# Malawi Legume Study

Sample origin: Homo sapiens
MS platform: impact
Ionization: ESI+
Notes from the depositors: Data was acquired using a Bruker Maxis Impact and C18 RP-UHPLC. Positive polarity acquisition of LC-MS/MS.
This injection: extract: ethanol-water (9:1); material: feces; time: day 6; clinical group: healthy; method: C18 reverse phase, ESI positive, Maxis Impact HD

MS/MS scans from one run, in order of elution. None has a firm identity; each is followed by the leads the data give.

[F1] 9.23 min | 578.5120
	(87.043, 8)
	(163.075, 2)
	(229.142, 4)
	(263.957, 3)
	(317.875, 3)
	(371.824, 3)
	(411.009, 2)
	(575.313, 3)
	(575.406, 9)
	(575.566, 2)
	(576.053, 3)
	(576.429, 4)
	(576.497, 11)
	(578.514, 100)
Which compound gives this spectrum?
Ion formula C34H69NNaO4+; adduct and structure open. Another ion of the same compound would help confirm this.

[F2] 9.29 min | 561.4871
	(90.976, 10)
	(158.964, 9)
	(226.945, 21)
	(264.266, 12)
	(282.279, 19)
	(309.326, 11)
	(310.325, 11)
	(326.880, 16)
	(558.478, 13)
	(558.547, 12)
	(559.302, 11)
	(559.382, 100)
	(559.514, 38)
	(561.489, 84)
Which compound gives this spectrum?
Tentative composition C34H66NaO4+. Another ion of the same compound would help confirm this. Some main peaks are unassigned, so the spectrum may be mixed.

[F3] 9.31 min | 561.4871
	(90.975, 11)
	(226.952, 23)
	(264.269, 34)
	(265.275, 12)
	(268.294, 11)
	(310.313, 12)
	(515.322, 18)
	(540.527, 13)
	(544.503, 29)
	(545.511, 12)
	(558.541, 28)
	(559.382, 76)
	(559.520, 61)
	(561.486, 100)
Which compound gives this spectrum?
Ion formula C34H66NaO4+; adduct and structure open. Another ion of the same compound would help confirm this. Some main peaks are unassigned, so the spectrum may be mixed.

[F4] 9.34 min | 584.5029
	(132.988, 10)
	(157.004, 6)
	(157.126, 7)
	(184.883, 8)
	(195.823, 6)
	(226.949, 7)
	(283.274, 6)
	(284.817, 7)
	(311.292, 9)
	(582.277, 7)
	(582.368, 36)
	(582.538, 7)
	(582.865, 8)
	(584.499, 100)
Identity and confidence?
Ion formula C36H67NNaO3+; adduct and structure open. Another ion of the same compound would help confirm this.

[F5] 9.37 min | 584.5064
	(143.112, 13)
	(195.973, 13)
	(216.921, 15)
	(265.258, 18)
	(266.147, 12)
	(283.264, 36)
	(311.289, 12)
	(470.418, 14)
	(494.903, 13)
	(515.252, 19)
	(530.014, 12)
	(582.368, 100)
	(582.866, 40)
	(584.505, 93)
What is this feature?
Ion formula C36H67NNaO3+; adduct and structure open. Another ion of the same compound would help confirm this. Some main peaks are unassigned, so the spectrum may be mixed.

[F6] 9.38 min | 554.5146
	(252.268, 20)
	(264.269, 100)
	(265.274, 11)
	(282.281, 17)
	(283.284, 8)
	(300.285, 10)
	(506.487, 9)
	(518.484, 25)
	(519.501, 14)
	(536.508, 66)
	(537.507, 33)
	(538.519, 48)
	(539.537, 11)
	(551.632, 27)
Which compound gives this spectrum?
Likely the lipid Cer 34:1;O3 (C34H67NO4, [M+H]+). Estimated probability 0.74.
Peak assignments: 252.268 = C17H34N+ | 264.269 = C18H34N+ | 282.281 = C18H36NO+ | 536.508 = C34H66NO3+ loss of H2O

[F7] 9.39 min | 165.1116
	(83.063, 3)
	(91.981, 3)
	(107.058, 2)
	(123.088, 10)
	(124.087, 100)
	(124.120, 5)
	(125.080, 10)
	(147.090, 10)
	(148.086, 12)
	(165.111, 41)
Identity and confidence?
Tentative composition C6H14N4Na+. The call may need more than this one scan. Estimated probability 0.57.
Peak assignments: 123.088 = C5H12N2Na+ loss of CH2N2 | 124.087 = C6H10N3+ loss of H4NNa | 148.086 = C6H11N3Na+ loss of NH3 | 165.111 = C6H14N4Na+ (precursor)

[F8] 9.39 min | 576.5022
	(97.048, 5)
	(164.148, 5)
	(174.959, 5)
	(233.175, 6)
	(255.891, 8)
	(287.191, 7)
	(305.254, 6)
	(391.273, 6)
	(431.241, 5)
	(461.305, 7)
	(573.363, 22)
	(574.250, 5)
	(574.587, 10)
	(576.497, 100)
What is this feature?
Tentative composition C34H67NNaO4+. Another ion of the same compound would help confirm this.

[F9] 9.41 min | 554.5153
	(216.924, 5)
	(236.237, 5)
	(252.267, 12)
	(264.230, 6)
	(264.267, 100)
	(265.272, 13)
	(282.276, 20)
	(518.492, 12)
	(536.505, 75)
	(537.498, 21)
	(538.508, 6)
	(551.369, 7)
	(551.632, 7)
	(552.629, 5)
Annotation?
Likely formula C34H67NO4 ([M+H]+, ion C34H68NO4+). Estimated probability 0.91.
Peak assignments: 236.237 = C16H30N+ | 252.267 = C17H34N+ | 264.230 = C17H30NO+ | 264.267 = C18H34N+ | 282.276 = C18H36NO+ | 518.492 = C34H64NO2+ loss of 2 H2O | 536.505 = C34H66NO3+ loss of H2O

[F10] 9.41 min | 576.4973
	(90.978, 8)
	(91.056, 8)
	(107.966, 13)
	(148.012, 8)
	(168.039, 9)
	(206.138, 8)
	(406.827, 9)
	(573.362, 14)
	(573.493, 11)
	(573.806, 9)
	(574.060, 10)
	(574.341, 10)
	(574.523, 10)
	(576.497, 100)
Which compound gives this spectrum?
Ion formula C34H67NNaO4+; adduct and structure open. Another ion of the same compound would help confirm this.

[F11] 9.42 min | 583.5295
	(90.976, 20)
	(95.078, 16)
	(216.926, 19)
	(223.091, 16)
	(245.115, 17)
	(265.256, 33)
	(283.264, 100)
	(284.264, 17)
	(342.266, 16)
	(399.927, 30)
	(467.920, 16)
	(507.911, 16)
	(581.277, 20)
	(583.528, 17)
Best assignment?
Tentative composition C36H71O5+. A better scan would help confirm this.

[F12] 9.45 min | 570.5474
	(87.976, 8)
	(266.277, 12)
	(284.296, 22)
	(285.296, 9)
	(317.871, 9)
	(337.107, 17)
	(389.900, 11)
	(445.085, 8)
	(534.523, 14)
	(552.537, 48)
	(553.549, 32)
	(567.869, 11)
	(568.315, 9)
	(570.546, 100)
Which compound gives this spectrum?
Tentative composition C35H72NO4+.

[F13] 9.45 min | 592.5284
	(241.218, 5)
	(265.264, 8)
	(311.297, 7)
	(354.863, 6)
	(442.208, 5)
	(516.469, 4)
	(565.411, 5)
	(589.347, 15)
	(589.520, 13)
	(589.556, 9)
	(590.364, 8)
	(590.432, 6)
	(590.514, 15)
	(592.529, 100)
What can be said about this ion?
Tentative composition C37H70NO4+. A better scan would help confirm this.

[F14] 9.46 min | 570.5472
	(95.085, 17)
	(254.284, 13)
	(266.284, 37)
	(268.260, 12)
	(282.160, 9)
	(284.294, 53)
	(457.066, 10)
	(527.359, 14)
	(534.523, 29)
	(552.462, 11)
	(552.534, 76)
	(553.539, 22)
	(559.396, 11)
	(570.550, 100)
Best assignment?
Likely the lipid Cer 35:0;O3 (C35H71NO4, [M+H]+). Estimated probability 0.74.
Peak assignments: 95.085 = C7H11+ | 254.284 = C17H36N+ | 266.284 = C18H36N+ | 284.294 = C18H38NO+ | 534.523 = C35H68NO2+ loss of 2 H2O | 552.534 = C35H70NO3+ loss of H2O | 570.550 = C35H72NO4+ (precursor)

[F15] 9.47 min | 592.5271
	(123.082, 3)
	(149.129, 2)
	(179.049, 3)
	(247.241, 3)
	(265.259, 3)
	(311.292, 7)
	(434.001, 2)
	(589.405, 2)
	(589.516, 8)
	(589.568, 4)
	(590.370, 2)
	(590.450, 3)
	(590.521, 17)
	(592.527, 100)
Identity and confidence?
Tentative composition C37H70NO4+. A better scan would help confirm this.

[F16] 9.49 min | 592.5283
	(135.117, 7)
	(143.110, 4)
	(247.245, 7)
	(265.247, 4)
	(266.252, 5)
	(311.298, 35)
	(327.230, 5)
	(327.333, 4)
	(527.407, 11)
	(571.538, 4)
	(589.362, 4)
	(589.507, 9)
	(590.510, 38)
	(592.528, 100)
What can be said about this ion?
Tentative composition C37H70NO4+. A better scan would help confirm this.

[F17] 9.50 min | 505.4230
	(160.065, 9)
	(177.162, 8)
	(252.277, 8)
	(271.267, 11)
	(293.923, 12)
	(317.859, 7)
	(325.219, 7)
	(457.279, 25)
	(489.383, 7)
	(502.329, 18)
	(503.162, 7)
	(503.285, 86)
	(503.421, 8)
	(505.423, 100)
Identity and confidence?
Ion formula C30H58NaO4+; adduct and structure open. Another ion of the same compound would help confirm this.

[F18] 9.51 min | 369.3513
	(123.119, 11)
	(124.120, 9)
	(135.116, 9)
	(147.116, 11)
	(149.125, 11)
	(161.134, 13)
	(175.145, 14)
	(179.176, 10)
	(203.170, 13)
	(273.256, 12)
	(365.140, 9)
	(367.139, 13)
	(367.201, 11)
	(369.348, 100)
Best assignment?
Ion formula C27H45+; adduct and structure open. A better scan would help confirm this.

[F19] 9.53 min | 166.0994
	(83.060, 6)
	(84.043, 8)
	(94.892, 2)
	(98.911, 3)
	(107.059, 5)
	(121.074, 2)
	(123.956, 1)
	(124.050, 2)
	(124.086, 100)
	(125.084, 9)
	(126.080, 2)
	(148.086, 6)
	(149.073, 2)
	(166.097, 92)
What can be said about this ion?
Likely formula C8H11N3O ([M+H]+, ion C8H12N3O+). Estimated probability 0.86.
Peak assignments: 83.060 = C4H7N2+ loss of C4H5NO | 84.043 = C4H6NO+ loss of C4H6N2 | 107.059 = C6H7N2+ loss of C2H5NO | 124.086 = C6H10N3+ loss of C2H2O | 148.086 = C8H10N3+ loss of H2O | 166.097 = C8H12N3O+ (precursor)
Structure candidates for C8H11N3O [M+H]+, most likely first: N-(2,5-dimethylpyrimidin-4-yl)acetamide, CC(=O)Nc1nc(C)ncc1C (in silico): 0.09 | CC(=O)Nc1cnc(C)nc1C (in silico): 0.04 | CC(=O)Nc1nc(C)cnc1C (in silico): 0.04 | something else: 0.83

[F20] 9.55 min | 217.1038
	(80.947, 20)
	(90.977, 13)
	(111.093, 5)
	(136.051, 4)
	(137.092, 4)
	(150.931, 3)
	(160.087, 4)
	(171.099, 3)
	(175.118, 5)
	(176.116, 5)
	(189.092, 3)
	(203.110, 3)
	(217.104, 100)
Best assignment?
Likely inorganic or metal-containing ion. A better scan would help confirm this. Estimated probability 0.73.

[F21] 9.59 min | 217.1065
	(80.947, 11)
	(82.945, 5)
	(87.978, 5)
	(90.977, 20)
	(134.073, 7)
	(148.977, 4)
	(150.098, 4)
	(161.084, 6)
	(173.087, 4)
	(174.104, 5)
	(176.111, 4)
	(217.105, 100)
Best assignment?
Likely inorganic or metal-containing ion. A better scan would help confirm this. Estimated probability 0.78.

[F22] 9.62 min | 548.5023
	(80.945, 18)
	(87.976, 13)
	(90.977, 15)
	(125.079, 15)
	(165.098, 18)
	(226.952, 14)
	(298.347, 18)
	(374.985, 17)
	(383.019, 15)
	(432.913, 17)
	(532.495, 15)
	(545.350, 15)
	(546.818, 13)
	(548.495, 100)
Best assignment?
Tentative composition C33H67NNaO3+. Another ion of the same compound would help confirm this. Some main peaks are unassigned, so the spectrum may be mixed.

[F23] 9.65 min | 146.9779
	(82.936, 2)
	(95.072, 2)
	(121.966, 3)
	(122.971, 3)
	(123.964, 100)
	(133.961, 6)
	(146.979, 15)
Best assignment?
Likely inorganic or metal-containing ion. Estimated probability 0.80.

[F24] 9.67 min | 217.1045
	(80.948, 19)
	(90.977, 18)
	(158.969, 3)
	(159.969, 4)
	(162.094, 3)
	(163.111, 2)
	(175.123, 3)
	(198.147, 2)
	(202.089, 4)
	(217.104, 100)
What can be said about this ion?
Likely inorganic or metal-containing ion. A better scan would help confirm this. Estimated probability 0.77.

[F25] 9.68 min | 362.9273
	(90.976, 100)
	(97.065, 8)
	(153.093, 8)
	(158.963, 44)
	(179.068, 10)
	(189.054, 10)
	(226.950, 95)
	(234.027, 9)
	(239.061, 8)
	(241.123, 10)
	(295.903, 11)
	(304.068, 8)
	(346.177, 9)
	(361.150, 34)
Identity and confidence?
Likely inorganic or metal-containing ion. A better scan would help confirm this. Estimated probability 0.73.

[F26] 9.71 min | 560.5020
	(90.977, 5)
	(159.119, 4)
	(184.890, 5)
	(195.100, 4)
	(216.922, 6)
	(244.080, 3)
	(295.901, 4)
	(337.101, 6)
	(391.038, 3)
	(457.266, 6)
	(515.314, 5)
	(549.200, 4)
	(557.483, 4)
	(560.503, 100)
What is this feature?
Tentative composition C36H66NO3+. A better scan would help confirm this.

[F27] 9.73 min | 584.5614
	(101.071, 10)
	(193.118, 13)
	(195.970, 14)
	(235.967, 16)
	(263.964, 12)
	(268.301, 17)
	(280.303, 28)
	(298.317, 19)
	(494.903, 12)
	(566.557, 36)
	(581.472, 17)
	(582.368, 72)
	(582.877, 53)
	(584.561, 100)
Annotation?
Ion formula C36H74NO4+; adduct and structure open. A better scan would help confirm this.

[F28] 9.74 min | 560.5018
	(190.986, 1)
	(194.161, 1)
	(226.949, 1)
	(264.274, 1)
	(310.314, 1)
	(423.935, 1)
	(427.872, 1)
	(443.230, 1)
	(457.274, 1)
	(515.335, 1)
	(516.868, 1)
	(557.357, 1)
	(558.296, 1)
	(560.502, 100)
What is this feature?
Tentative composition C36H66NO3+. A better scan would help confirm this.

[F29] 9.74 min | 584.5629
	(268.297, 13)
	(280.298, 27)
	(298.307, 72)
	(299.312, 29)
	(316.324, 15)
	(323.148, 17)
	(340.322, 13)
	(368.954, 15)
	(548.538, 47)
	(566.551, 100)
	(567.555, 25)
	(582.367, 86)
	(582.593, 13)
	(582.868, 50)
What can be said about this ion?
Losses from the precursor: H2O to 566.551, 2 H2O to 548.538.
